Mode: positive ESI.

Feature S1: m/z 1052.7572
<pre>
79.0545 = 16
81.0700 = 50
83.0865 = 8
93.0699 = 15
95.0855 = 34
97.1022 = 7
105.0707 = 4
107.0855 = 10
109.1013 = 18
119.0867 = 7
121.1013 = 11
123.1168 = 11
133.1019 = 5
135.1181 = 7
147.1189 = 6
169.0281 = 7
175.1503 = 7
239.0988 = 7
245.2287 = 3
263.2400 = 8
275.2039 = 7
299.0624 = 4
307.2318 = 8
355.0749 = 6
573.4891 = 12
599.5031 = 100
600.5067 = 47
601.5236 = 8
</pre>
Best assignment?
Low-mass fragments fit 121.1013 C9H13+, 109.1013 C8H13+, 107.0855 C8H11+, 95.0855 C7H11+, 93.0699 C7H9+, 81.0700 C6H9+, 79.0545 C6H7+. RT = 6.9 min

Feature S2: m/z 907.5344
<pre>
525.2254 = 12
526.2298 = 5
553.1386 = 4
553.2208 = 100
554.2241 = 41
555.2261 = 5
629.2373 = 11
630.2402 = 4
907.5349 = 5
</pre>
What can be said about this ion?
Ion formula probably C55H72N4NaO6+. Confidence 0.51. RT = 6.9 min.
Chance of each structure for C55H72N4O6 [M+Na]+: 0.13 Pheophytin-b, C=Cc1c(C)c2cc3nc(c4c5[nH]c(cc6nc(cc1[nH]2)C(C=O)=C6CC)c(C)c5C(=O)C4C(=O)OC)C(CCC(=O)OCC=C(C)CCCC(C)CCCC(C)CCCC(C)C)C3C; 0.87 not listed

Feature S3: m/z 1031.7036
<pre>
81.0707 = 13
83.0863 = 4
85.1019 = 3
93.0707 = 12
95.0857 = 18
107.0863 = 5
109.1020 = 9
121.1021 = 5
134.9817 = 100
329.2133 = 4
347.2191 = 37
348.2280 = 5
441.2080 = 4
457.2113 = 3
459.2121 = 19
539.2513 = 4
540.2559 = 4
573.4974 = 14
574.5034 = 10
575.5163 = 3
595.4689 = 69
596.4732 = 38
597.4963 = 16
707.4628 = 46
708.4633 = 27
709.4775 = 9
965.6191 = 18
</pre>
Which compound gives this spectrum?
Low-mass fragments fit 95.0857 C7H11+, 93.0707 C7H9+. RT = 7.0 min

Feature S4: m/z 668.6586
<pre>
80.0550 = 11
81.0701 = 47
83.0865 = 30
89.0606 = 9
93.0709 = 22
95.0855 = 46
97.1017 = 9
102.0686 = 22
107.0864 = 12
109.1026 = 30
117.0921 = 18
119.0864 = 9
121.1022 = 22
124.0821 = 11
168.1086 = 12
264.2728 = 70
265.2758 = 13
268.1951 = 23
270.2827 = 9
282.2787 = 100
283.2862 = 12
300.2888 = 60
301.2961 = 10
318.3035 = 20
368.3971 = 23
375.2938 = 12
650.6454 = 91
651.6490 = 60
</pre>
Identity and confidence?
C42H86NO4+; most likely C42H85NO4 as [M+H]+. No structure assigned. A better scan would help confirm this. Confidence 0.92. RT = 7.0 min

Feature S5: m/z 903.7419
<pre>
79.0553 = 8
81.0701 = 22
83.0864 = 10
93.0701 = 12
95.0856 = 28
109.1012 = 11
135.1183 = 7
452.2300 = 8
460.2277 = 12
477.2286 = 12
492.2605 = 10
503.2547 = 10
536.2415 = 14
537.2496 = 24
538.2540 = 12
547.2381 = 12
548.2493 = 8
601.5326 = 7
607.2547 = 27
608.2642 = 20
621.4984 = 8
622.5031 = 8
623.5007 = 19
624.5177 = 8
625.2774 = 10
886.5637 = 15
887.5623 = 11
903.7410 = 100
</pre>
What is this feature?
Ion formula C57H100NaO6+; adduct and structure open. This ion alone may not settle the call. RT = 7.0 min

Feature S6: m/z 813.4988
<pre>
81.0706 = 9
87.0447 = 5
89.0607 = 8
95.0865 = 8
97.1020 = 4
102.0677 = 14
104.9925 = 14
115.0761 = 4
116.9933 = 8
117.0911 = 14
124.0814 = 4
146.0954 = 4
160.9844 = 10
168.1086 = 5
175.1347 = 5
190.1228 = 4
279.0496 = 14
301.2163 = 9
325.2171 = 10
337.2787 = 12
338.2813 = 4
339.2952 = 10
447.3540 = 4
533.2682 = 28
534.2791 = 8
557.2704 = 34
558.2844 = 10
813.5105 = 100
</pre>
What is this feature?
Low-mass fragments fit 117.0911 C6H13O2+, 115.0761 C6H11O2+, 87.0447 C4H7O2+, 81.0706 C6H9+. RT = 7.0 min

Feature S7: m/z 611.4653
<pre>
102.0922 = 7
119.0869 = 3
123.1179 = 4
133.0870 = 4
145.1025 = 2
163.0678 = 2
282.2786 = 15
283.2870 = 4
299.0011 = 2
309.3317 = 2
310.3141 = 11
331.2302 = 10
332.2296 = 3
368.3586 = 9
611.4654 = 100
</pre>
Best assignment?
Ion formula probably C37H64NaO5+. A better scan would help confirm this. RT = 7.0 min

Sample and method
Source: Zea mays with Bacillus subtilis
Mass spectrometer: Q-Exactive
Preparation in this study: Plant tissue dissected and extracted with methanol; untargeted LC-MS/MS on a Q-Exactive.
Extract: methanol
Treatment: Bacillus subtilis inoculation
Material: corn plant tissue
Study: Corn-Bacillus Interaction V
